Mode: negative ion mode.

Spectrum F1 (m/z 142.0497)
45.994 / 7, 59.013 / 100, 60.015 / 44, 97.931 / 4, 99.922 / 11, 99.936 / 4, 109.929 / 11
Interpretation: C6H8NO3-; most likely C6H9NO3 as [M-H]-. No structure assigned.
Peak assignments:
59.013 C2H3O2- (C4H5NO lost)

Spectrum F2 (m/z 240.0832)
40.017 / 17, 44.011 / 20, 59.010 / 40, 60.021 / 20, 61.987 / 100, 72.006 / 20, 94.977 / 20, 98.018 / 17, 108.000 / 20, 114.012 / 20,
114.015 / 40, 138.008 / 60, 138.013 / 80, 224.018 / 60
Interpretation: Best ion formula, uncertain: C9H15NNaO5-. Another ion of the same compound would help confirm this. Much of the strong signal is not assigned to this ion.

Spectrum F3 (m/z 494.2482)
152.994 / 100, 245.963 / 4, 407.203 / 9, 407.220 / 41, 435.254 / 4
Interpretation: The ion is C22H41NO9P-. Much of the strong signal is not assigned to this ion.

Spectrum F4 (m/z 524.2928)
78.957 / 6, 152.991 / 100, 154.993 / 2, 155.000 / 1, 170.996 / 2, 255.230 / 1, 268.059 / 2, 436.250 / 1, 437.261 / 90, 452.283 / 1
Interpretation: Probably LPS 18:0, C24H48NO9P, as [M-H]-.

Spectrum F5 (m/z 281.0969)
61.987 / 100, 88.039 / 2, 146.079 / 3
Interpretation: The ion is C9H17N2O8-. Much of the strong signal is not assigned to this ion.

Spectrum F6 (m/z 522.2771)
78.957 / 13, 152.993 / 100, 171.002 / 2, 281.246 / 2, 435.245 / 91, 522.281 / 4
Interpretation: The ion is C24H45NO9P-.

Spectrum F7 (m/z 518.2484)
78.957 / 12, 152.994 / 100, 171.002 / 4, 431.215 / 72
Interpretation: The ion is C24H41NO9P-. Much of the strong signal is not assigned to this ion.

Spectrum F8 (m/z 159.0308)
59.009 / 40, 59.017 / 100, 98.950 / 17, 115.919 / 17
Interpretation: Best ion formula, uncertain: C6H7O5-. Much of the strong signal is not assigned to this ion.

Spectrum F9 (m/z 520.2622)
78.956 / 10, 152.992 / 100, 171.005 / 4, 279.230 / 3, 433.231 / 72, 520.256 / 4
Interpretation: A weak lead: LPS 18:2, C24H44NO9P, [M-H]-.

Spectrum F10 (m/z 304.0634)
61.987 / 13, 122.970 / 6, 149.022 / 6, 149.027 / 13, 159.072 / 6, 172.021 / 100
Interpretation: Best ion formula, uncertain: C10H11N5NaO5-. Another ion of the same compound would help confirm this.
Peak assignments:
122.970 C3NaO4-

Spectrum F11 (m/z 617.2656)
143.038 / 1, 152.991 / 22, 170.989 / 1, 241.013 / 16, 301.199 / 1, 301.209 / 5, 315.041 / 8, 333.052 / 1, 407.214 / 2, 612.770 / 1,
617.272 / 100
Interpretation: Probably LPI 18:2, C27H49O12P, as [M+Na-2H]-. Another ion of the same compound would help confirm this.

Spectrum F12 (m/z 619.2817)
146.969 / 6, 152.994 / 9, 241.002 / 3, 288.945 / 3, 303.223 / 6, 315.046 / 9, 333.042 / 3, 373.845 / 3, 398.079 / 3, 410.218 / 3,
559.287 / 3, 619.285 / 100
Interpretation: The ion is C27H49NaO12P-. Another ion of the same compound would help confirm this.

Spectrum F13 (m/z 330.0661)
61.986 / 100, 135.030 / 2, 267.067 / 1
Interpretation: Best ion formula, uncertain: C16H13ClN3O3-. Much of the strong signal is not assigned to this ion.

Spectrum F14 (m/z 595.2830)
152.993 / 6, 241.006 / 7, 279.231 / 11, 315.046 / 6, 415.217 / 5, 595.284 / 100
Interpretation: The ion is C27H48O12P-. Likely class: Glycerophospholipids.

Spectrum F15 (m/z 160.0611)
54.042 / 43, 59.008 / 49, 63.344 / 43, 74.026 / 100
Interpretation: C6H10NO4-; most likely C6H11NO4 as [M-H]-. No structure assigned. Much of the strong signal is not assigned to this ion.

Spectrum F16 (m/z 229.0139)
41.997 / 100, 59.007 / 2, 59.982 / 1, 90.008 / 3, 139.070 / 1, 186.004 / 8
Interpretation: Best ion formula, uncertain: C12H5O5-. Possibly formed in the source. Much of the strong signal is not assigned to this ion.

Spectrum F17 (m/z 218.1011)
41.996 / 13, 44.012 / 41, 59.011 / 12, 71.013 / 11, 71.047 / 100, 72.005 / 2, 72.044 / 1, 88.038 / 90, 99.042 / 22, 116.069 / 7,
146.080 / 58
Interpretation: C9H17NO5, seen as [M-H]-; assigned to pantothenic acid, CC(C)(CO)C(O)C(=O)NCCC(=O)O. Much of the strong signal is not assigned to this ion.

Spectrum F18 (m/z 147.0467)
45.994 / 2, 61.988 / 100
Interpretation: Best ion formula, uncertain: C9H7O2-. Much of the strong signal is not assigned to this ion.

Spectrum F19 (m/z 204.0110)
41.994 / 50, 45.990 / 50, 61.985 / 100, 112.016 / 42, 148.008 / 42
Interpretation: The ion is C5H3N5NaO3-. Another ion of the same compound would help confirm this. Much of the strong signal is not assigned to this ion.

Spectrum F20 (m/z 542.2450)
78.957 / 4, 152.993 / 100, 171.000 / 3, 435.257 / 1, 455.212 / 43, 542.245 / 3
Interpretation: The ion is C26H41NO9P-.

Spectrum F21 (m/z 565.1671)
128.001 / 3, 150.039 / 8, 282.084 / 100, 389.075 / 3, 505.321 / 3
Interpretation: Best ion formula, uncertain: C20H25N10O10-. Another ion of the same compound would help confirm this.

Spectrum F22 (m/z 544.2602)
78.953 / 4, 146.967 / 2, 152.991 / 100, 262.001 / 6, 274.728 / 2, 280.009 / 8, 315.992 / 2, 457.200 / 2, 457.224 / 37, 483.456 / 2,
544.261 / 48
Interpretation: Probably LPS 18:1, C24H46NO9P, as [M+Na-2H]-. Another ion of the same compound would help confirm this.

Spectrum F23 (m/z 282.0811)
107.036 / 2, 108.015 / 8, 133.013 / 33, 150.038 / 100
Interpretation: [M-H]- of C10H13N5O5; best candidate, uncertain: Guanosine, Nc1nc2c(ncn2C2OC(CO)C(O)C2O)c(=O)[nH]1. Much of the strong signal is not assigned to this ion.

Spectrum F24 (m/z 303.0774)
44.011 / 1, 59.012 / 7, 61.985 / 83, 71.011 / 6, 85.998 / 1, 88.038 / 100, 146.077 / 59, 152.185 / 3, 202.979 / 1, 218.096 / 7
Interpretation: Best ion formula, uncertain: C9H16N2NaO8-. Another ion of the same compound would help confirm this. Much of the strong signal is not assigned to this ion.

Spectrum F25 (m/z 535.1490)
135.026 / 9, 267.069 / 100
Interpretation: The ion is C20H23N8O10-.

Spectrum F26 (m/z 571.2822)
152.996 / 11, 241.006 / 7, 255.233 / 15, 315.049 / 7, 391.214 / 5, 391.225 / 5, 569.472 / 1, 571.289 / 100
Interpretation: A weak lead: LPI 16:0, C25H49O12P, [M-H]-.
Peak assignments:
152.996 C3H6O5P-
255.233 C16H31O2-
315.049 C9H16O10P-
391.225 C19H36O6P-
571.289 C25H48O12P- precursor

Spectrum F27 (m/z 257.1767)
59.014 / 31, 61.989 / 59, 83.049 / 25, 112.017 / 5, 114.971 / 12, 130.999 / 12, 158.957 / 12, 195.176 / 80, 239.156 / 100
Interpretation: Best ion formula, uncertain: C14H25O4-. Much of the strong signal is not assigned to this ion.

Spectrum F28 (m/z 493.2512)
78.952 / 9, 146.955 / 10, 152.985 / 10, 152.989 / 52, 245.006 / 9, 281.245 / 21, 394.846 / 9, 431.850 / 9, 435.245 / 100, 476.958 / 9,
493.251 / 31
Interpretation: Best ion formula, uncertain: C23H42O9P-. This scan alone may not settle the call.

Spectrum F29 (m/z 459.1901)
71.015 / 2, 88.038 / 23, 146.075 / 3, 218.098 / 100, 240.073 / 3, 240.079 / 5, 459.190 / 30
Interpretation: Best ion formula, uncertain: C18H32N2NaO10-. Another ion of the same compound would help confirm this.
